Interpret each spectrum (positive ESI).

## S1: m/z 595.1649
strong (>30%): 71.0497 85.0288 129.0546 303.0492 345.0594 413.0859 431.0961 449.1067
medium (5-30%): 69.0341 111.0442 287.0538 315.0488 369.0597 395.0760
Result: Composition C27H31O15+; not identified further. Eluted at 4.7 min.

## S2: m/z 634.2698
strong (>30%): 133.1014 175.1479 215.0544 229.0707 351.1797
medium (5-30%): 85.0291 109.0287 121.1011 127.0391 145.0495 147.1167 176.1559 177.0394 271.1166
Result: Ion C28H44NO15+, likely [M+NH4]+ of C28H40O15; structure open. Estimated probability 0.77. Eluted at 4.7 min.
Peaks: 229.0707 C10H13O6+; 177.0394 C6H9O6+; 176.1559 C13H20+•; 175.1479 C13H19+; 147.1167 C11H15+; 145.0495 C6H9O4+; 133.1014 C10H13+; 127.0391 C6H7O3+; 121.1011 C9H13+; 109.0287 C6H5O2+; 85.0291 C4H5O2+

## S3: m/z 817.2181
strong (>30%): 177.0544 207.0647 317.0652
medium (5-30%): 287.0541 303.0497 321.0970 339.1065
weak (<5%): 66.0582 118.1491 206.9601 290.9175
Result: [M+H]+ of C38H40O20; a weak lead is COc1cc(C=CC(=O)OCC2OC(OC3C(Oc4c(-c5ccc(O)c(OC)c5)oc5cc(O)cc(O)c5c4=O)OC(CO)C(O)C3O)C(O)C(O)C2O)ccc1O or something close to it. Likely class: Flavonoids. Estimated probability 0.53. Eluted at 4.8 min.
Peaks: 321.0970 C16H17O7+; 317.0652 C16H13O7+; 303.0497 C15H11O7+; 207.0647 C11H11O4+; 177.0544 C10H9O3+
Candidates for C38H40O20 [M+H]+, with the chance of each: COc1cc(C=CC(=O)OCC2OC(OC3C(Oc4c(-c5ccc(O)c(OC)c5)oc5cc(O)cc(O)c5c4=O)OC(CO)C(O)C3O)C(O)C(O)C2O)ccc1O (17%); COc1cc(C=CC(=O)OCC2OC(Oc3c(-c4ccc(O)c(OC)c4)oc4cc(O)cc(O)c4c3=O)C(OC3OC(CO)C(O)C(O)C3O)C(O)C2O)ccc1O (in silico) (3%); COc1cc(C=CC(=O)OCC2OC(Oc3c(-c4ccc(O)c(OC)c4)oc4cc(OC5OC(CO)C(O)C(O)C5O)cc(O)c4c3=O)C(O)C(O)C2O)ccc1O (in silico) (3%); not listed (77%)

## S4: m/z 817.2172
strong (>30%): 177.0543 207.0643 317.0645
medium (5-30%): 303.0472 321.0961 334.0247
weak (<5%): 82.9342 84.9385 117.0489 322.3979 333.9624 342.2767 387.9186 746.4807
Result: Composition C38H41O20+; not identified further. A better scan would help confirm this. Eluted at 4.8 min.

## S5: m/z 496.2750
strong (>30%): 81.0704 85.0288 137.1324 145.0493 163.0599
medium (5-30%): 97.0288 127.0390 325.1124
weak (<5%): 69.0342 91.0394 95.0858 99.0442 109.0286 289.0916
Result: [M+NH4]+ of C22H38O11; a weak lead is Jasminoside N, CC(C)=CCCC(C)=CCOC1OC(COC2OC(CO)C(O)C(O)C2O)C(O)C(O)C1O or something close to it. Likely class: Prenol lipids. Estimated probability 0.51. Eluted at 4.9 min.
Peaks: 163.0599 C6H11O5+; 145.0493 C6H9O4+; 137.1324 C10H17+; 127.0390 C6H7O3+; 97.0288 C5H5O2+; 85.0288 C4H5O2+; 81.0704 C6H9+
Candidates for C22H38O11 [M+NH4]+, with the chance of each: Jasminoside N, CC(C)=CCCC(C)=CCOC1OC(COC2OC(CO)C(O)C(O)C2O)C(O)C(O)C1O (12%); C=CC(C)(CCC=C(C)C)OC1OC(CO)C(OC2OC(CO)C(O)C(O)C2O)C(O)C1O (9%); CC(C)=CCCC(C)=CCOC1OC(CO)C(OC2OC(CO)C(O)C(O)C2O)C(O)C1O (6%); C=CC(C)(CCC=C(C)C)OC1OC(COC2OC(CO)C(O)C(O)C2O)C(O)C(O)C1O (in silico) (3%); not listed (70%)

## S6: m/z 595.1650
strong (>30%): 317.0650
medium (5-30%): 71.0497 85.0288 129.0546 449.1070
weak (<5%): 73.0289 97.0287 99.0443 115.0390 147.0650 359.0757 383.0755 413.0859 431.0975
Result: Composition C27H31O15+; not identified further. Eluted at 4.8 min.

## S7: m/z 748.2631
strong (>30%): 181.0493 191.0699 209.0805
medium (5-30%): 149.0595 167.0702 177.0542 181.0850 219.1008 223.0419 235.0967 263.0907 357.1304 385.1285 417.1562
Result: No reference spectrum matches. No formula scored well. Eluted at 4.9 min.

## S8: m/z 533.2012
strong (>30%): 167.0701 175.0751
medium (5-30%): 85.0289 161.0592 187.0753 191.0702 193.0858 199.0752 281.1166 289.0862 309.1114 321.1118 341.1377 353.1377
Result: [M+H-H2O]+ of C27H34O12; a weak lead is COc1cc(C2Oc3c(OC)cc(C=CCO)cc3C2COC2OC(CO)C(O)C(O)C2O)cc(OC)c1O or something close to it. Likely class: 2-arylbenzofuran flavonoids. Estimated probability 0.52. Eluted at 4.7 min.
Peaks: 289.0862 C19H13O3+; 199.0752 C13H11O2+; 193.0858 C11H13O3+; 191.0702 C11H11O3+; 187.0753 C12H11O2+; 175.0751 C11H11O2+; 167.0701 C9H11O3+; 161.0592 C10H9O2+; 85.0289 C4H5O2+

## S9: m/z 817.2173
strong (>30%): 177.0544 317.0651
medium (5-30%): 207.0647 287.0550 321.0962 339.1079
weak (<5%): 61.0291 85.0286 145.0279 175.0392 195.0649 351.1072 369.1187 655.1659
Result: [M+H]+ of C38H40O20; a weak lead is COc1cc(C=CC(=O)OCC2OC(OC3C(Oc4c(-c5ccc(O)c(OC)c5)oc5cc(O)cc(O)c5c4=O)OC(CO)C(O)C3O)C(O)C(O)C2O)ccc1O or something close to it. Likely class: Flavonoids. Estimated probability 0.53. Eluted at 4.7 min.
Peaks: 339.1079 C16H19O8+; 287.0550 C15H11O6+; 207.0647 C11H11O4+; 177.0544 C10H9O3+; 145.0279 C9H5O2+
Candidates for C38H40O20 [M+H]+, with the chance of each: COc1cc(C=CC(=O)OCC2OC(OC3C(Oc4c(-c5ccc(O)c(OC)c5)oc5cc(O)cc(O)c5c4=O)OC(CO)C(O)C3O)C(O)C(O)C2O)ccc1O (17%); COc1cc(C=CC(=O)OCC2OC(Oc3c(-c4ccc(O)c(OC)c4)oc4cc(O)cc(O)c4c3=O)C(OC3OC(CO)C(O)C(O)C3O)C(O)C2O)ccc1O (in silico) (3%); COc1cc(C=CC(=O)OCC2OC(Oc3c(-c4ccc(O)c(OC)c4)oc4cc(OC5OC(CO)C(O)C(O)C5O)cc(O)c4c3=O)C(O)C(O)C2O)ccc1O (in silico) (3%); not listed (77%)

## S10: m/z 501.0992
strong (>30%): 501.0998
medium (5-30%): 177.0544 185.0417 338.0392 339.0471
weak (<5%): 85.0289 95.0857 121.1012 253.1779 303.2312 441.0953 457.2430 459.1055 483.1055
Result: [M+Na]+ of C22H22O12; a weak lead is Isorhamnetin-3-O-glucoside, COc1cc(-c2oc3cc(O)cc(O)c3c(=O)c2OC2OC(CO)C(O)C(O)C2O)ccc1O or something close to it. Likely class: Flavonoids. Estimated probability 0.61. Eluted at 4.8 min.
Peaks: 501.0998 precursor; 185.0417 C6H10NaO5+; 177.0544 C10H9O3+; 121.1012 C9H13+; 85.0289 C4H5O2+
Candidates for C22H22O12 [M+Na]+, with the chance of each: Isorhamnetin-3-O-glucoside, COc1cc(-c2oc3cc(O)cc(O)c3c(=O)c2OC2OC(CO)C(O)C(O)C2O)ccc1O (61%); Rhamnetin 3-galactoside, COc1cc(O)c2c(=O)c(OC3OC(CO)C(O)C(O)C3O)c(-c3ccc(O)c(O)c3)oc2c1 (20%); not listed (19%)

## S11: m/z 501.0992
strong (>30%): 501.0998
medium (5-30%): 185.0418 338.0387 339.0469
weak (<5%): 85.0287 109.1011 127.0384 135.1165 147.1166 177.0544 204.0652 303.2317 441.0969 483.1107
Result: Composition C22H22NaO12+; not identified further. Eluted at 4.8 min.

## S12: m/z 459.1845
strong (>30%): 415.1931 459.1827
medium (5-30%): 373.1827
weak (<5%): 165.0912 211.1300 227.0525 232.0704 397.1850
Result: Ion C19H32NaO11+, likely [M+Na]+ of C19H32O11; structure open. Eluted at 4.9 min.

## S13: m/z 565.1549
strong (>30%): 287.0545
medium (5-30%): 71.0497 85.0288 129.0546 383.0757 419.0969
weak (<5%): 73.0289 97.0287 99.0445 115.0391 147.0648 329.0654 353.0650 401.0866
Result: Composition C26H29O14+; not identified further. Eluted at 4.8 min.

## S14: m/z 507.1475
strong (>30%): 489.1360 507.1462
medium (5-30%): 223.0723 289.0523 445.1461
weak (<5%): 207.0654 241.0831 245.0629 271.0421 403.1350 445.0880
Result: Ion formula probably C24H27O12+. A better scan would help confirm this. Eluted at 4.7 min.

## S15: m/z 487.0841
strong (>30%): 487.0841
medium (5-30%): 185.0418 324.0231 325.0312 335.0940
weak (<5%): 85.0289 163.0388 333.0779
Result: [M+Na]+ of C21H20O12; a weak lead is Hyperoside, O=c1c(OC2OC(CO)C(O)C(O)C2O)c(-c2ccc(O)c(O)c2)oc2cc(O)cc(O)c12 or something close to it. Eluted at 4.6 min.

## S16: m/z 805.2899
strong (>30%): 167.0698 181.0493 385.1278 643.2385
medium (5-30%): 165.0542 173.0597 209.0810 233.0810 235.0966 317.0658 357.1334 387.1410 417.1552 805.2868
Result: Composition C39H49O18+; not identified further. Likely class: Lignan glycosides. Estimated probability 0.94. Eluted at 4.7 min.
Peaks: 805.2868 precursor; 643.2385 C33H39O13+; 417.1552 C22H25O8+; 357.1334 C20H21O6+; 317.0658 C16H13O7+; 235.0966 C13H15O4+; 233.0810 C13H13O4+; 209.0810 C11H13O4+; 181.0493 C9H9O4+; 173.0597 C11H9O2+; 167.0698 C9H11O3+; 165.0542 C9H9O3+

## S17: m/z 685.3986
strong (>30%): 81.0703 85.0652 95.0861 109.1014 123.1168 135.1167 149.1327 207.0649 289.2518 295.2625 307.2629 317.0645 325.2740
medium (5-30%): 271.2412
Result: Ion C32H61O15+, likely [M+H]+ of C32H60O15; structure open. Estimated probability 0.73. Eluted at 4.6 min.
Peaks: 325.2740 C20H37O3+; 307.2629 C20H35O2+; 207.0649 C11H11O4+; 149.1327 C11H17+; 135.1167 C10H15+; 123.1168 C9H15+; 109.1014 C8H13+; 95.0861 C7H11+; 85.0652 C5H9O+; 81.0703 C6H9+

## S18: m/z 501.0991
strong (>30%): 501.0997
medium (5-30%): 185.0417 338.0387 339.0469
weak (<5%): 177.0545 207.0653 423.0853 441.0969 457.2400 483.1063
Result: [M+Na]+ of C22H22O12; a weak lead is Isorhamnetin-3-O-glucoside, COc1cc(-c2oc3cc(O)cc(O)c3c(=O)c2OC2OC(CO)C(O)C(O)C2O)ccc1O or something close to it. Likely class: Flavonoids. Estimated probability 0.64. Eluted at 4.8 min.
Peaks: 501.0997 precursor; 185.0417 C6H10NaO5+; 177.0545 C10H9O3+
Candidates for C22H22O12 [M+Na]+, with the chance of each: Isorhamnetin-3-O-glucoside, COc1cc(-c2oc3cc(O)cc(O)c3c(=O)c2OC2OC(CO)C(O)C(O)C2O)ccc1O (64%); Rhamnetin 3-galactoside, COc1cc(O)c2c(=O)c(OC3OC(CO)C(O)C(O)C3O)c(-c3ccc(O)c(O)c3)oc2c1 (20%); not listed (16%)

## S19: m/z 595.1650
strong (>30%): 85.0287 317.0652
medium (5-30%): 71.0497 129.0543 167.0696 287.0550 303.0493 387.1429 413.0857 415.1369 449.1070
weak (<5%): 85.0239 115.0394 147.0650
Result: Composition C27H31O15+; not identified further. Eluted at 4.8 min.

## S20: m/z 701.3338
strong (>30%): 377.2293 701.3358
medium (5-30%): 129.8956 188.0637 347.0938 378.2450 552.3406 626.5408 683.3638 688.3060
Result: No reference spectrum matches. Formula candidates: C37H48F3N4O4S+, score 0.37. Losses from the precursor: C12H20O10 to 377.2293. Eluted at 4.9 min.

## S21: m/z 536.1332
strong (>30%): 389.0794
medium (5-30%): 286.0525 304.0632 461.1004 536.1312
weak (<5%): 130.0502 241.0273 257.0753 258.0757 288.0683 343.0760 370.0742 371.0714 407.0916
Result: Ion C23H26N3O10S+, likely [M+H]+ of C23H25N3O10S; structure open. Likely class: Carboxylic acids and derivatives. Estimated probability 0.72. Eluted at 4.9 min.
Peaks: 536.1312 precursor; 389.0794 C15H19NO9S+•; 288.0683 C6H14N3O10+; 286.0525 C6H12N3O10+
Candidates for C23H25N3O10S [M+H]+, with the chance of each: NC(CCC(=O)NC(CSc1c(C(=O)c2ccccc2)cc(O)c(O)c1O)C(=O)NCC(=O)O)C(=O)O (in silico) (15%); not listed (85%)

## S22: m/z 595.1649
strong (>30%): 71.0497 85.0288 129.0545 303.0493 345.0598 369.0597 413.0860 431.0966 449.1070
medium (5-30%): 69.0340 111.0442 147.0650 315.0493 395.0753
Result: Composition C27H31O15+; not identified further. Eluted at 4.7 min.

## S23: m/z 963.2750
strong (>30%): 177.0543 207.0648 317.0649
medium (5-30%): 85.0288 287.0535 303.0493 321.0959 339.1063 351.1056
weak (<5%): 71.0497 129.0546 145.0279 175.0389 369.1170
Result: [M+H]+ of C44H50O24; a weak lead is COc1cc(C=CC(=O)OCC2OC(OC3C(Oc4c(-c5ccc(O)c(OC)c5)oc5cc(OC6OC(C)C(O)C(O)C6O)cc(O)c5c4=O)OC(CO)C(O)C3O)C(O)C(O)C2O)ccc1O or something close to it. Likely class: Flavonoids. Estimated probability 0.52. Eluted at 4.7 min.
Peaks: 207.0648 C11H11O4+; 177.0543 C10H9O3+; 145.0279 C9H5O2+; 85.0288 C4H5O2+
Candidates for C44H50O24 [M+H]+, with the chance of each: COc1cc(C=CC(=O)OCC2OC(OC3C(Oc4c(-c5ccc(O)c(OC)c5)oc5cc(O)cc(O)c5c4=O)OC(COC4OC(C)C(O)C(O)C4O)C(O)C3O)C(O)C(O)C2O)ccc1O (7%); COc1cc(C=CC(=O)OCC2OC(OC3C(Oc4c(-c5ccc(O)c(OC)c5)oc5cc(OC6OC(C)C(O)C(O)C6O)cc(O)c5c4=O)OC(CO)C(O)C3O)C(O)C(O)C2O)ccc1O (5%); COc1cc(C=CC(=O)OCC2OC(Oc3cc(O)c4c(=O)c(OC5OC(COC6OC(C)C(O)C(O)C6O)C(O)C(O)C5O)c(-c5ccc(O)c(OC)c5)oc4c3)C(O)C(O)C2O)ccc1O (in silico) (4%); not listed (84%)

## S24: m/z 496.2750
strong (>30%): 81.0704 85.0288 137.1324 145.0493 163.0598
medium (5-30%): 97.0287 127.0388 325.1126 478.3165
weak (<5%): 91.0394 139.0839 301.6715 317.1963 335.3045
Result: [M+NH4]+ of C22H38O11; a weak lead is Jasminoside N, CC(C)=CCCC(C)=CCOC1OC(COC2OC(CO)C(O)C(O)C2O)C(O)C(O)C1O or something close to it. Likely class: Prenol lipids. Estimated probability 0.51. Eluted at 4.9 min.
Peaks: 325.1126 C12H21O10+; 317.1963 C16H29O6+; 163.0598 C6H11O5+; 145.0493 C6H9O4+; 137.1324 C10H17+; 127.0388 C6H7O3+; 97.0287 C5H5O2+; 91.0394 C3H7O3+; 85.0288 C4H5O2+; 81.0704 C6H9+
Candidates for C22H38O11 [M+NH4]+, with the chance of each: Jasminoside N, CC(C)=CCCC(C)=CCOC1OC(COC2OC(CO)C(O)C(O)C2O)C(O)C(O)C1O (12%); C=CC(C)(CCC=C(C)C)OC1OC(CO)C(OC2OC(CO)C(O)C(O)C2O)C(O)C1O (9%); CC(C)=CCCC(C)=CCOC1OC(CO)C(OC2OC(CO)C(O)C(O)C2O)C(O)C1O (6%); C=CC(C)(CCC=C(C)C)OC1OC(COC2OC(CO)C(O)C(O)C2O)C(O)C(O)C1O (in silico) (3%); not listed (70%)

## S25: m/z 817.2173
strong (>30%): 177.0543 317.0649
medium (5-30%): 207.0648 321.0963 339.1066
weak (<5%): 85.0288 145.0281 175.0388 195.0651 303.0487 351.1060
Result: [M+H]+ of C38H40O20; a weak lead is COc1cc(C=CC(=O)OCC2OC(OC3C(Oc4c(-c5ccc(O)c(OC)c5)oc5cc(O)cc(O)c5c4=O)OC(CO)C(O)C3O)C(O)C(O)C2O)ccc1O or something close to it. Likely class: Flavonoids. Estimated probability 0.53. Eluted at 4.8 min.
Peaks: 207.0648 C11H11O4+; 177.0543 C10H9O3+
Candidates for C38H40O20 [M+H]+, with the chance of each: COc1cc(C=CC(=O)OCC2OC(OC3C(Oc4c(-c5ccc(O)c(OC)c5)oc5cc(O)cc(O)c5c4=O)OC(CO)C(O)C3O)C(O)C(O)C2O)ccc1O (17%); COc1cc(C=CC(=O)OCC2OC(Oc3c(-c4ccc(O)c(OC)c4)oc4cc(O)cc(O)c4c3=O)C(OC3OC(CO)C(O)C(O)C3O)C(O)C2O)ccc1O (in silico) (3%); COc1cc(C=CC(=O)OCC2OC(Oc3c(-c4ccc(O)c(OC)c4)oc4cc(OC5OC(CO)C(O)C(O)C5O)cc(O)c4c3=O)C(O)C(O)C2O)ccc1O (in silico) (3%); not listed (77%)

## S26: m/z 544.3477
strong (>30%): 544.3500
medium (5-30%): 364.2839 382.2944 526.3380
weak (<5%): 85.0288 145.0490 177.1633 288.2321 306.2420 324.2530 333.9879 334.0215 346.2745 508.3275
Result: Ion formula probably C28H50NO9+. This ion alone may not settle the call. Eluted at 4.8 min.

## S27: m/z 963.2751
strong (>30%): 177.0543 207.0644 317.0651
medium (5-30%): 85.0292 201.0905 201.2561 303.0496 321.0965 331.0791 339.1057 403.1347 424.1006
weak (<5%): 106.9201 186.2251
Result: [M+H]+ of C44H50O24; a weak lead is COc1cc(C=CC(=O)OCC2OC(OC3C(Oc4c(-c5ccc(O)c(OC)c5)oc5cc(OC6OC(C)C(O)C(O)C6O)cc(O)c5c4=O)OC(CO)C(O)C3O)C(O)C(O)C2O)ccc1O or something close to it. Likely class: Flavonoids. Estimated probability 0.52. Eluted at 4.7 min.
Peaks: 403.1347 C28H19O3+; 303.0496 C15H11O7+; 201.0905 C13H13O2+; 177.0543 C10H9O3+; 85.0292 C4H5O2+
Candidates for C44H50O24 [M+H]+, with the chance of each: COc1cc(C=CC(=O)OCC2OC(OC3C(Oc4c(-c5ccc(O)c(OC)c5)oc5cc(O)cc(O)c5c4=O)OC(COC4OC(C)C(O)C(O)C4O)C(O)C3O)C(O)C(O)C2O)ccc1O (7%); COc1cc(C=CC(=O)OCC2OC(OC3C(Oc4c(-c5ccc(O)c(OC)c5)oc5cc(OC6OC(C)C(O)C(O)C6O)cc(O)c5c4=O)OC(CO)C(O)C3O)C(O)C(O)C2O)ccc1O (5%); COc1cc(C=CC(=O)OCC2OC(Oc3cc(O)c4c(=O)c(OC5OC(COC6OC(C)C(O)C(O)C6O)C(O)C(O)C5O)c(-c5ccc(O)c(OC)c5)oc4c3)C(O)C(O)C2O)ccc1O (in silico) (4%); not listed (84%)

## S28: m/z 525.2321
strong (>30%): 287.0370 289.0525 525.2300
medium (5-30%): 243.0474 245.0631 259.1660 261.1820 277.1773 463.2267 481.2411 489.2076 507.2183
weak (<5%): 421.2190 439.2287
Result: Ion C24H38NaO11+, likely [M+Na]+ of C24H38O11; structure open. Eluted at 4.9 min.

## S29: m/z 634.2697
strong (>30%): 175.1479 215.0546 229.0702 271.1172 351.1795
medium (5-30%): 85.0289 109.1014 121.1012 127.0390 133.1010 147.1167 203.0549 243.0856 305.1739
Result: Ion C28H44NO15+, likely [M+NH4]+ of C28H40O15; structure open. Estimated probability 0.77. Eluted at 4.7 min.
Peaks: 229.0702 C10H13O6+; 215.0546 C9H11O6+; 203.0549 C8H11O6+; 175.1479 C13H19+; 147.1167 C11H15+; 133.1010 C10H13+; 127.0390 C6H7O3+; 121.1012 C9H13+; 109.1014 C8H13+; 85.0289 C4H5O2+

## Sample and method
Source: Tradescantia
MS platform: Orbitrap Fusion
Material: leaf
Setting: botanical garden, adult live plants
Title: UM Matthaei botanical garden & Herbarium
